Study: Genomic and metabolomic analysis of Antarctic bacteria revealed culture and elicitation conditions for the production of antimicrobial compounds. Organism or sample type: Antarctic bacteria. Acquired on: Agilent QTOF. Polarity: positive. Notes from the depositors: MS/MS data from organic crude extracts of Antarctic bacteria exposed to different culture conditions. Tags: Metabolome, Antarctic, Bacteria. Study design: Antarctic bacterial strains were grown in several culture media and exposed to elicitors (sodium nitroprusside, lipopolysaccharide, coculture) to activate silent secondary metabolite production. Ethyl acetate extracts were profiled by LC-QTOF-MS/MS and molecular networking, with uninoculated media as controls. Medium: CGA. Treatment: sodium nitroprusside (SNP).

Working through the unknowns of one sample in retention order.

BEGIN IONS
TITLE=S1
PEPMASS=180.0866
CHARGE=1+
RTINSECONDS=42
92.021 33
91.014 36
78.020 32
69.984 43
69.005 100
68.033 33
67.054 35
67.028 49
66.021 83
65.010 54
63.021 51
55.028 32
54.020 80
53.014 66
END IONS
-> Likely formula C7H9N5O ([M+H]+, ion C7H10N5O+). A better scan would help confirm this.
Peak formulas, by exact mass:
- 53.014 C2HN2+
- 55.028 C2H3N2+
- 67.028 C3H3N2+
Candidates, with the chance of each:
- 7-Ethyl-guanine, CC[n+]1c[nH]c2nc(N)[nH]c(=O)c21 as [M+H]+: 0.11
- CN(C)c1nc2nc[nH]c2c(=O)[nH]1 as [M+H]+: 0.09
- N2-Ethyl-guanine, CCNc1nc2nc[nH]c2c(=O)[nH]1 as [M+H]+: 0.03
- 2-amino-9-ethyl-1,7-dihydropurin-9-ium-6-one, CC[n+]1c[nH]c2c(=O)[nH]c(N)nc21 as [M+H]+: 0.03
- none of these: 0.74

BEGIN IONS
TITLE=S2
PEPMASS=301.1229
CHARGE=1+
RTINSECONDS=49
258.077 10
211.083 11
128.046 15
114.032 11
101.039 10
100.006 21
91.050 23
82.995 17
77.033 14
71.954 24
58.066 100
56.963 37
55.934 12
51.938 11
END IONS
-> Fragments with one fitting formula: 101.039 C8H5+, 58.066 C3H8N+. No formula scored well. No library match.

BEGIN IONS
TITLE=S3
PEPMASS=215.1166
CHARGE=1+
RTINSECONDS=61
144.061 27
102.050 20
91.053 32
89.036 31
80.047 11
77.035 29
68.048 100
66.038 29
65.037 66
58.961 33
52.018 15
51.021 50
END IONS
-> Ion formula probably C13H15N2O+. A better scan would help confirm this.
Peak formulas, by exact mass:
- 51.021 C4H3+
- 52.018 C3H2N+
- 65.037 C5H5+
- 68.048 C4H6N+
- 91.053 C7H7+

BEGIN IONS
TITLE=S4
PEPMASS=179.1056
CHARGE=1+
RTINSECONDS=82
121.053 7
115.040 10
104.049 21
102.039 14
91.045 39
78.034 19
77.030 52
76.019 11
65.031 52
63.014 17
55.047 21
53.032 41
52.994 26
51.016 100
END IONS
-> Ion formula probably C11H15O2+. A better scan would help confirm this. Some main peaks are unassigned, so the spectrum may be mixed.

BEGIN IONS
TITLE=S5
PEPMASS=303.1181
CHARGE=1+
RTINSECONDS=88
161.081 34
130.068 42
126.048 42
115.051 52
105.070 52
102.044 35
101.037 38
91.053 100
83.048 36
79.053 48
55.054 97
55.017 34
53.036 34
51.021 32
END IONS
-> Fragments with one fitting formula: 105.070 C8H9+, 55.054 C4H7+, 55.017 C3H3O+. Candidate ion formulas, none certain: C12H19N2O7+ 0.24. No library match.

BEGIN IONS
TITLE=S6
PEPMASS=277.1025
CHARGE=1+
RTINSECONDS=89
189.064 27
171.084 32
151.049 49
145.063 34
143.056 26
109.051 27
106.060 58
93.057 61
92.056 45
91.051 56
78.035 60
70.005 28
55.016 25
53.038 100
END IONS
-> No formula scored well. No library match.

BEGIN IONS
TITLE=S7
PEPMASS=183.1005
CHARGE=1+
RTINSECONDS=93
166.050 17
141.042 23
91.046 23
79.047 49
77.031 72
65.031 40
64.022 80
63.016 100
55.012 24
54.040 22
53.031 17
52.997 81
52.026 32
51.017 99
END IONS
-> Ion formula probably C10H15O3+. A better scan would help confirm this. Some main peaks are unassigned, so the spectrum may be mixed.

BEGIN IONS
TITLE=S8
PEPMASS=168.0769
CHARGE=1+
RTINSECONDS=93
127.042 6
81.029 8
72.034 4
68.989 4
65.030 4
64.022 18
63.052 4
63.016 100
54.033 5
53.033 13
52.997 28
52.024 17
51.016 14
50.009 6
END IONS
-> Ion formula probably C7H10N3O2+. A better scan would help confirm this. Some main peaks are unassigned, so the spectrum may be mixed.

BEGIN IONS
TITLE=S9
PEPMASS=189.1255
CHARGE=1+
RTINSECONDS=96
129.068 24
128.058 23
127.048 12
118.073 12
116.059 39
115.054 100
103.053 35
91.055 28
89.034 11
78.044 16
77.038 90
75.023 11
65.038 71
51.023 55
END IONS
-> Candidate ion formulas, none certain: C13H17O+ 0.63. If C13H17O+: main product ions: 115.054 C9H7+, 103.053 C8H7+, 91.055 C7H7+, 77.038 C6H5+, 65.038 C5H5+, 51.023 C4H3+. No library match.

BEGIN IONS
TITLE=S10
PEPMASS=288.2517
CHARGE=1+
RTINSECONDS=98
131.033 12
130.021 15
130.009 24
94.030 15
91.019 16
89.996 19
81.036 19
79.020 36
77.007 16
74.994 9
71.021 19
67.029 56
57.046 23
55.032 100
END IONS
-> Ion formula probably C16H34NO3+. Another ion of the same compound would help confirm this. Some main peaks are unassigned, so the spectrum may be mixed.

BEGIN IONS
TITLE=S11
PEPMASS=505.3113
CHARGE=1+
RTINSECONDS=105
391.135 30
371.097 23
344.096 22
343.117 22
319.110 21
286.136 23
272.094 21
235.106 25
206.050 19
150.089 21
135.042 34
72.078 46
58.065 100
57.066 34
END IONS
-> Ion formula probably C29H45O7+. A better scan would help confirm this. Some main peaks are unassigned, so the spectrum may be mixed.

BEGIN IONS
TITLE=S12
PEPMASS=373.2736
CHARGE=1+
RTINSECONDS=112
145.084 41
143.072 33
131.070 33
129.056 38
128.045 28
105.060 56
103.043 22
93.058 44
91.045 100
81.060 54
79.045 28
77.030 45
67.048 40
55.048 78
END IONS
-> Composition C24H37O3+; not identified further. A better scan would help confirm this. Some main peaks are unassigned, so the spectrum may be mixed.

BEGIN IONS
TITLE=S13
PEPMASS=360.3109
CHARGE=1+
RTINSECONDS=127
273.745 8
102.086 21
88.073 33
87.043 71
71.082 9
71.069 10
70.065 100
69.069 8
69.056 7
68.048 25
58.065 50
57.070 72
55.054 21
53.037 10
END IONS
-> Candidate ion formulas, none certain: C20H42NO4+ 0.57. If C20H42NO4+: fragments: 87.043 C4H7O2+, 69.069 C5H9+, 57.070 C4H9+, 55.054 C4H7+. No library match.

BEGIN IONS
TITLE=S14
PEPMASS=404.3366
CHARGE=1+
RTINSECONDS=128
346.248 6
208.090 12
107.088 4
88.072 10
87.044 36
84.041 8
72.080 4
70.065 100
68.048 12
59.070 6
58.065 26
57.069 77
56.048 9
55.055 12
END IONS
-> Candidate ion formulas, none certain: C22H46NO5+ 0.71. If C22H46NO5+: assigned ions: 87.044 C4H7O2+, 57.069 C4H9+, 55.055 C4H7+. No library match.

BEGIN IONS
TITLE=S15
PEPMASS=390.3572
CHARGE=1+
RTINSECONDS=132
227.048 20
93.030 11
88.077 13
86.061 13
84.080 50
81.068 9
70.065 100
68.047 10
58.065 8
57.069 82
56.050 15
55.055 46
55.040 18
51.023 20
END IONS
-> Ion formula probably C22H48NO4+.
Peak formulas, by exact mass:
- 51.023 C4H3+
- 55.055 C4H7+
- 56.050 C3H6N+
- 57.069 C4H9+
- 58.065 C3H8N+
- 70.065 C4H8N+
- 81.068 C6H9+
- 84.080 C5H10N+
- 86.061 C4H8NO+
- 88.077 C4H10NO+
Candidates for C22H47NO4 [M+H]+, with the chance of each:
- CCCCCCCCCCCCCCN(CCOCCO)CCOCCO: 0.28
- none of these: 0.72

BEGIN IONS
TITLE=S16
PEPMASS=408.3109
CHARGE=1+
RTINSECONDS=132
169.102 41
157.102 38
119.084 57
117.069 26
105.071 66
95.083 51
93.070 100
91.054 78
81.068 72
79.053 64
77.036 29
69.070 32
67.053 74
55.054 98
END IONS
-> Likely formula C24H38O4 ([M+NH4]+, ion C24H42NO4+).
Peak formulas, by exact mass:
- 55.054 C4H7+
- 67.053 C5H7+
- 69.070 C5H9+
- 79.053 C6H7+
- 81.068 C6H9+
- 91.054 C7H7+
- 93.070 C7H9+
- 105.071 C8H9+
- 117.069 C9H9+
- 119.084 C9H11+
- 157.102 C12H13+
- 169.102 C13H13+

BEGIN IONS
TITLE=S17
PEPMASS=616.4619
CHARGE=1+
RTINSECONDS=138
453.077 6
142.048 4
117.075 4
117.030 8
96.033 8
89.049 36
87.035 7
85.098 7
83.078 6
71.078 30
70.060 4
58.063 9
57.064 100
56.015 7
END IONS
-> Ion formula probably C30H66NO11+. A better scan would help confirm this. Some main peaks are unassigned, so the spectrum may be mixed.

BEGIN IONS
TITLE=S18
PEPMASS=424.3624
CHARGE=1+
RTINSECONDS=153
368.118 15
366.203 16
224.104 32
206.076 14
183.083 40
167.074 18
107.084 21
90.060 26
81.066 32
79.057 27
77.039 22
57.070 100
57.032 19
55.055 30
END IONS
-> Ion formula probably C22H50NO6+. A better scan would help confirm this.

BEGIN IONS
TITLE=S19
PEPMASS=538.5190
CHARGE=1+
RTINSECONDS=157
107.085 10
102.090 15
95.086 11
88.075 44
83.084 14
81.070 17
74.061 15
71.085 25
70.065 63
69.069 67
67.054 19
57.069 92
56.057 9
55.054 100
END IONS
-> Candidate ion formulas, none certain: C34H68NO3+ 0.73. The first would be C34H67NO3 as [M+H]+. If C34H68NO3+: assigned ions: 107.085 C8H11+, 102.090 C5H12NO+, 95.086 C7H11+, 88.075 C4H10NO+, 83.084 C6H11+, 81.070 C6H9+, 74.061 C3H8NO+, 71.085 C5H11+, 70.065 C4H8N+, 69.069 C5H9+, 67.054 C5H7+, 57.069 C4H9+, 55.054 C4H7+. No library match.

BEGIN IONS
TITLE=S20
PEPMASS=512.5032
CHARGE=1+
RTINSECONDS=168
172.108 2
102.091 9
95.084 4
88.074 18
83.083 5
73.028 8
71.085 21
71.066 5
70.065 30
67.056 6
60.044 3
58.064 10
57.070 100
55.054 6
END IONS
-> Candidate ion formulas, none certain: C32H66NO3+ 0.62. If C32H66NO3+: assigned ions: 102.091 C5H12NO+, 73.028 C3H5O2+, 71.085 C5H11+, 70.065 C4H8N+, 58.064 C3H8N+, 57.070 C4H9+, 55.054 C4H7+. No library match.

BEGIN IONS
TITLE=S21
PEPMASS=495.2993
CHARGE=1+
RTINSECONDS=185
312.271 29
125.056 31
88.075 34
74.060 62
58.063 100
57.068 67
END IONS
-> Composition C29H45NaO3P+; not identified further. Another ion of the same compound would help confirm this. Some main peaks are unassigned, so the spectrum may be mixed.

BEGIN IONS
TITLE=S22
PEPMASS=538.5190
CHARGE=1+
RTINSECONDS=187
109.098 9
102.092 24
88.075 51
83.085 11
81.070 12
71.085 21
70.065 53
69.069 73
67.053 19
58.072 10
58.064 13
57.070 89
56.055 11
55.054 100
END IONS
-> Candidate ion formulas, none certain: C34H68NO3+ 0.73. The first would be C34H67NO3 as [M+H]+. If C34H68NO3+: assigned ions: 102.092 C5H12NO+, 88.075 C4H10NO+, 83.085 C6H11+, 81.070 C6H9+, 71.085 C5H11+, 70.065 C4H8N+, 69.069 C5H9+, 67.053 C5H7+, 58.064 C3H8N+, 57.070 C4H9+, 55.054 C4H7+. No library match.

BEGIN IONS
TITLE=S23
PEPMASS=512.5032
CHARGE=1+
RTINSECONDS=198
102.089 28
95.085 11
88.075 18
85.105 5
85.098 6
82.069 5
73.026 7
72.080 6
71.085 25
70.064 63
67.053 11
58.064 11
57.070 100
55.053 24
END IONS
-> Candidate ion formulas, none certain: C32H66NO3+ 0.78. If C32H66NO3+: fragment formulas: 102.089 C5H12NO+, 95.085 C7H11+, 88.075 C4H10NO+, 72.080 C4H10N+, 71.085 C5H11+, 70.064 C4H8N+, 67.053 C5H7+, 58.064 C3H8N+, 57.070 C4H9+, 55.053 C4H7+. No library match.

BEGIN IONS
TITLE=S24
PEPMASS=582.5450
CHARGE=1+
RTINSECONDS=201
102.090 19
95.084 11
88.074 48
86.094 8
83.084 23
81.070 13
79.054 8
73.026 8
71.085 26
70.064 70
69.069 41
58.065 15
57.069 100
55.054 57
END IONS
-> Ion formula probably C36H72NO4+.
Peak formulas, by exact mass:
- 55.054 C4H7+
- 57.069 C4H9+
- 58.065 C3H8N+
- 69.069 C5H9+
- 70.064 C4H8N+
- 71.085 C5H11+
- 79.054 C6H7+
- 81.070 C6H9+
- 83.084 C6H11+
- 88.074 C4H10NO+
- 95.084 C7H11+
- 102.090 C5H12NO+

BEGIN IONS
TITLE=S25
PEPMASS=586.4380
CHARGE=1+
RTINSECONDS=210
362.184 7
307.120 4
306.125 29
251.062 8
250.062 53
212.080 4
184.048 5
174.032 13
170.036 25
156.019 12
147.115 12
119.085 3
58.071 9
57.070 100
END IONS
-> Ion formula probably C36H61NO3P+. Likely class: Benzene and substituted derivatives.
Peak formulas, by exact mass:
- 57.070 C4H9+
- 147.115 C11H15+
- 362.184 C20H29NO3P+

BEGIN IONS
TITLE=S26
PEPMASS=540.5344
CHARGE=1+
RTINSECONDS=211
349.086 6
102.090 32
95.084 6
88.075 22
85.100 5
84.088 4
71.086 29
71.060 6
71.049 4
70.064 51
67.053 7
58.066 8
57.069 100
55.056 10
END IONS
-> Candidate ion formulas, none certain: C34H70NO3+ 0.72. The first would be C34H69NO3 as [M+H]+. If C34H70NO3+: peaks explained: 102.090 C5H12NO+, 95.084 C7H11+, 88.075 C4H10NO+, 85.100 C6H13+, 71.086 C5H11+, 71.049 C4H7O+, 70.064 C4H8N+, 67.053 C5H7+, 58.066 C3H8N+, 57.069 C4H9+, 55.056 C4H7+. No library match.
